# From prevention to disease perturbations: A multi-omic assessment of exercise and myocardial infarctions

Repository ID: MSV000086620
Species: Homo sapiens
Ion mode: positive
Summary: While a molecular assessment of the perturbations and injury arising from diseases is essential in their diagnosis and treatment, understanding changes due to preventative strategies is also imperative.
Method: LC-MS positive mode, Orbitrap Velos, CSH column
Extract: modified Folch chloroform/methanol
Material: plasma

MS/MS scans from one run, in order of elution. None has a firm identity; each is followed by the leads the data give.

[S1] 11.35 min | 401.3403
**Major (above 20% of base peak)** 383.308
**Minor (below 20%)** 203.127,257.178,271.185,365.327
Ion formula C27H45O2+; adduct and structure open. A better scan would help confirm this. Much of the strong signal is not assigned to this ion.

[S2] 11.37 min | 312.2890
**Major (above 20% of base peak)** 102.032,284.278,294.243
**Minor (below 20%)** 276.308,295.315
Ion formula C19H38NO2+; adduct and structure open. Much of the strong signal is not assigned to this ion.

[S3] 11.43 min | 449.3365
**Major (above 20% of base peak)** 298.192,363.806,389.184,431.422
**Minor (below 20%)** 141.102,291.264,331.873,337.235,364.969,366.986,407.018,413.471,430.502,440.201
Ion formula probably C26H45N2O4+. A better scan would help confirm this. Much of the strong signal is not assigned to this ion.

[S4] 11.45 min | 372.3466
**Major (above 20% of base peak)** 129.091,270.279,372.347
Ion formula C22H46NO3+; adduct and structure open. A better scan would help confirm this. Estimated probability 0.92.

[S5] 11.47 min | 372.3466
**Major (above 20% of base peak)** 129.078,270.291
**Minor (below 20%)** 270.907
Ion formula probably C22H46NO3+. Estimated probability 0.57.

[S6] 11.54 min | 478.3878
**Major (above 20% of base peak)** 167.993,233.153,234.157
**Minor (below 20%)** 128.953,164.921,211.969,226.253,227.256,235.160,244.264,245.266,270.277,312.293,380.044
Ion formula probably C29H52NO4+. A better scan would help confirm this.

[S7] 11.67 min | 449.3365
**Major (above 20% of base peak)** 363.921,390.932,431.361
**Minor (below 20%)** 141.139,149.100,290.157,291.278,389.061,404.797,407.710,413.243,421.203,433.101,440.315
Ion formula probably C26H45N2O4+. A better scan would help confirm this. Much of the strong signal is not assigned to this ion.

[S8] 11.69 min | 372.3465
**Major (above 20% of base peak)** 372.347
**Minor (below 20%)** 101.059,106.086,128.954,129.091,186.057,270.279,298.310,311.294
Ion formula probably C22H46NO3+. A better scan would help confirm this. Estimated probability 0.78.

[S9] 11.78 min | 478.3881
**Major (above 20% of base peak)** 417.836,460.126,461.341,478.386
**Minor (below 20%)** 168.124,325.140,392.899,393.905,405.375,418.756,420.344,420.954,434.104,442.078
Ion formula probably C29H52NO4+. A better scan would help confirm this. Much of the strong signal is not assigned to this ion.

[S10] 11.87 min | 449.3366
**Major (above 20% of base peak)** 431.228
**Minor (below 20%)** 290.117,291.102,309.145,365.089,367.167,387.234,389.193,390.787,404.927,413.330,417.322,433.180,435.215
Ion formula probably C26H45N2O4+. A better scan would help confirm this. Much of the strong signal is not assigned to this ion.

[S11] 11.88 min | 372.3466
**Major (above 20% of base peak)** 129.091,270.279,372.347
Ion formula probably C22H46NO3+. A better scan would help confirm this. Estimated probability 0.78.

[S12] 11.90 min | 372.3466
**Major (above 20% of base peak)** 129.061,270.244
Ion formula probably C22H46NO3+.

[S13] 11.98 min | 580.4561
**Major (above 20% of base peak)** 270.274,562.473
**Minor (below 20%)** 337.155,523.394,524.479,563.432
Ion formula probably C34H62NO6+. A better scan would help confirm this.

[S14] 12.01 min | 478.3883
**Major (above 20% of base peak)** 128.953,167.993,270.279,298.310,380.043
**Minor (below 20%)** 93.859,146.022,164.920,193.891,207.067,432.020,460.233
Ion formula probably C29H52NO4+. A better scan would help confirm this.

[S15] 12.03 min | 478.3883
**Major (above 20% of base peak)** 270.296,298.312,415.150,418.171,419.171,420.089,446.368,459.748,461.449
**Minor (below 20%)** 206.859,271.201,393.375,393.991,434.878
Ion formula probably C29H52NO4+. Much of the strong signal is not assigned to this ion.

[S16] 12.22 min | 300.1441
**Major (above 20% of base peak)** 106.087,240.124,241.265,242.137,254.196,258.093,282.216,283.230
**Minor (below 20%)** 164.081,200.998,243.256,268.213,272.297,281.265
Mass differences fit C2H4O2 to 240.124. Formula: undetermined. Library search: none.

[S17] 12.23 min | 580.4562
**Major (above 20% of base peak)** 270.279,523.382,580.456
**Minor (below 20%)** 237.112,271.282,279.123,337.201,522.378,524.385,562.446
Mass differences fit H2O to 562.446. Ion formula probably C34H62NO6+. A better scan would help confirm this. Estimated probability 0.74.

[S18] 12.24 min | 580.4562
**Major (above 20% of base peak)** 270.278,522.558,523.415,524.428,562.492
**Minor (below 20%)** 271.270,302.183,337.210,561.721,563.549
Ion formula probably C34H62NO6+. A better scan would help confirm this.

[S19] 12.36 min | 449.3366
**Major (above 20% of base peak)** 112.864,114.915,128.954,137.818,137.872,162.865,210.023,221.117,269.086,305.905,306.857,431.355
Ion formula probably C26H45N2O4+. A better scan would help confirm this.

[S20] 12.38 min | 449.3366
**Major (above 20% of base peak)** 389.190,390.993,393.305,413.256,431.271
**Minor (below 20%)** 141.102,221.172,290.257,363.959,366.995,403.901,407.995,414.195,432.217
Ion formula probably C26H45N2O4+. A better scan would help confirm this. Much of the strong signal is not assigned to this ion.

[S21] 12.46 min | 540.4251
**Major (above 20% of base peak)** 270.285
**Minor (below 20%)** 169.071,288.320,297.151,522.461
Ion formula C31H58NO6+; adduct and structure open. A better scan would help confirm this.

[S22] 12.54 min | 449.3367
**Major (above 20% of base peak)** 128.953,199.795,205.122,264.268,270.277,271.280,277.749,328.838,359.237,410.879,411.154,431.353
Ion formula probably C26H45N2O4+. A better scan would help confirm this.

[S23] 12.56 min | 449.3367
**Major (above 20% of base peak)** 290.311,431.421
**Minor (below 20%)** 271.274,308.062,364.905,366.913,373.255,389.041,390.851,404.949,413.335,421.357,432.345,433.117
Ion formula probably C26H45N2O4+. A better scan would help confirm this. Much of the strong signal is not assigned to this ion.

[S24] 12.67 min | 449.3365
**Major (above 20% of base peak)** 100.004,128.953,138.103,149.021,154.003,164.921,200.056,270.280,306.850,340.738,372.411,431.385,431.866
Ion formula probably C26H45N2O4+. A better scan would help confirm this.

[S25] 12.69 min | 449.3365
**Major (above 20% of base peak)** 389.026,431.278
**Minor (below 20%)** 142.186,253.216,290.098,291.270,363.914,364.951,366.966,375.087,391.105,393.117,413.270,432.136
Ion formula probably C26H45N2O4+. A better scan would help confirm this. Much of the strong signal is not assigned to this ion.

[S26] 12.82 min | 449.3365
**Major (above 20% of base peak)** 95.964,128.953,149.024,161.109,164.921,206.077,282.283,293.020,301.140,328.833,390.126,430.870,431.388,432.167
Ion formula probably C26H45N2O4+. A better scan would help confirm this.

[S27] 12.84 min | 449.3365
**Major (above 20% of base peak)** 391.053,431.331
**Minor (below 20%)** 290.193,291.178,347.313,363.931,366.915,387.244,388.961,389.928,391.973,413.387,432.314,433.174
Ion formula probably C26H45N2O4+.

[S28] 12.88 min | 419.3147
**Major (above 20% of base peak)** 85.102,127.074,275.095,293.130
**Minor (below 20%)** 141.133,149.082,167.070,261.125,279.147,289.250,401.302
Ion formula probably C26H43O4+. A better scan would help confirm this. Much of the strong signal is not assigned to this ion.

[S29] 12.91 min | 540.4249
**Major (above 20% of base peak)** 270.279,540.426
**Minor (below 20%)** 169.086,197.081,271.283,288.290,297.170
Ion formula probably C31H58NO6+. A better scan would help confirm this. Estimated probability 0.75.
